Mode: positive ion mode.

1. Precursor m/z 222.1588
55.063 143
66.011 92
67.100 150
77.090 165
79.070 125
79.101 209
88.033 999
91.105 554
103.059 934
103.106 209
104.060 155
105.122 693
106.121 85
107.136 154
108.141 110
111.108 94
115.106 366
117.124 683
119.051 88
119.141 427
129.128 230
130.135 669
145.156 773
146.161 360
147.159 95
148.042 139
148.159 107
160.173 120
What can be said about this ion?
Neutral losses: C2H2O3 to 148.159. Low-mass fragments fit 147.159 C6H19N4+, 130.135 C6H16N3+. Eluted at 0.4 min.

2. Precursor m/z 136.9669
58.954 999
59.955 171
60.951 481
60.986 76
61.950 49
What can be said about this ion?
Likely inorganic or metal-containing ion. Eluted at 0.4 min.

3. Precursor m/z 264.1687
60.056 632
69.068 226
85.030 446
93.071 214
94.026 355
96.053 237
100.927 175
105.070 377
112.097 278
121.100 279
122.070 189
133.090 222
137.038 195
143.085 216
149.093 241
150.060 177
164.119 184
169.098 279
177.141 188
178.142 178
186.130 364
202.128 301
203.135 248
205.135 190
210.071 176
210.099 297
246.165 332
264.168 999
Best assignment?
Low-mass fragments fit 105.070 C8H9+, 69.068 C5H9+. Eluted at 0.8 min.

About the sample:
Source given for the study: Marine sponges, algae and tunicates
Study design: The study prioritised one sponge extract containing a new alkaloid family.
Extract: n-BuOH partition of EtOH extract
Method: UPLC-QTOF MS/MS, Agilent 6545
Material: marine sponge n-BuOH extract
Title: Marine Specimens Lab
